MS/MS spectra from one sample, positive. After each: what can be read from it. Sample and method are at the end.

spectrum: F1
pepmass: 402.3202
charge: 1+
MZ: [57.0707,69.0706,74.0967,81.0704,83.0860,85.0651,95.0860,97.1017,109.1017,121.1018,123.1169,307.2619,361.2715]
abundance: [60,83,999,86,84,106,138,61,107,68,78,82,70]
ann: ["C4H9+","C5H9+","C4H12N+","C6H9+","C6H11+","C5H9O+","C7H11+","C7H13+","C8H13+","C9H13+","C9H15+",null,null]
Result: Tentative composition C20H45NNaO5+. This ion alone may not settle the call. Observed at 591 s.

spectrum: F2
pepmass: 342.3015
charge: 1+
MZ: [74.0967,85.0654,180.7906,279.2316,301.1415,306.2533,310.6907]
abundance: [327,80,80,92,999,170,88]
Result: No formula scored well. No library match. Observed at 566 s.

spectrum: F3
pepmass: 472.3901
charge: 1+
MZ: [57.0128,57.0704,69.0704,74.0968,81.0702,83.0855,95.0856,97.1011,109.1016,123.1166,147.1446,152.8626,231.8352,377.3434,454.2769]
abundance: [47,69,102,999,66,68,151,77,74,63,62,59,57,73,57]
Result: Candidate ion formulas, none certain: C29H50N3O2+ (69% of fragment height). If right, neutral C29H49N3O2, [M+H]+. Under C29H50N3O2+: fragments: 123.1166 C9H15+, 109.1016 C8H13+, 97.1011 C7H13+, 95.0856 C7H11+, 83.0855 C6H11+, 81.0702 C6H9+, 74.0968 C4H12N+, 69.0704 C5H9+, 57.0704 C4H9+. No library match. Observed at 631 s.

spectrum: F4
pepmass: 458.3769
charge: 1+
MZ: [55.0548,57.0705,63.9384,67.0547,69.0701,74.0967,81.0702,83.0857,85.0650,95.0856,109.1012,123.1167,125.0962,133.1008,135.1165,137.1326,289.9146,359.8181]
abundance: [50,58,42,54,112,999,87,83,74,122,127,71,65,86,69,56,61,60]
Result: No formula scored well. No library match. Observed at 617 s.

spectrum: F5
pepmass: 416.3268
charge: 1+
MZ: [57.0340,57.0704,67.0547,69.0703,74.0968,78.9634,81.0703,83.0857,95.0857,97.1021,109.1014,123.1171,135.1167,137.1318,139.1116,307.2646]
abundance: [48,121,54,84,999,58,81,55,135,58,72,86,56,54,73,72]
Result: Candidate ion formulas, none certain: C25H42N3O2+ (80% of fragment height). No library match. Observed at 601 s.

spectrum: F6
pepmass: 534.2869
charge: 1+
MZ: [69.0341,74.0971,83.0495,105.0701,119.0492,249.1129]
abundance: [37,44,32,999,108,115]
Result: Candidate ion formulas, none certain: C32H40NO6+ (73% of fragment height). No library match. Observed at 598 s.

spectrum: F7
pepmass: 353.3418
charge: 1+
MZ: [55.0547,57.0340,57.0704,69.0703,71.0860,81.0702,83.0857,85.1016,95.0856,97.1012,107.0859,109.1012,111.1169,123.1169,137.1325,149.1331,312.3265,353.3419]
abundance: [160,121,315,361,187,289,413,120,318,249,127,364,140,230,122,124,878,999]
ann: ["C4H7+","C3H5O+","C4H9+","C5H9+","C5H11+","C6H9+","C6H11+","C6H13+","C7H11+","C7H13+","C8H11+","C8H13+","C8H15+","C9H15+","C10H17+","C11H17+",null,"precursor"]
Result: Tentative composition C23H45O2+. The call may need more than this one scan. Observed at 642 s.

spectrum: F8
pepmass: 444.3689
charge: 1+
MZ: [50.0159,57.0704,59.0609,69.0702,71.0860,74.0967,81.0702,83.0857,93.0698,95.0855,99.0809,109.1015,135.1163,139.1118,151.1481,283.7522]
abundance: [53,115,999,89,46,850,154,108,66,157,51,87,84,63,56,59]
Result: No formula scored well. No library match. Observed at 616 s.

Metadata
Organism: Mus musculus
Acquired on: Q Exactive
Preparation in this study: Microflow LC on a Q Exactive.
Study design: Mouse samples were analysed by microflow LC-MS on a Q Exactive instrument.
Method: microflow LC, Q Exactive
Dataset: 07192021 samples QE data
Accession: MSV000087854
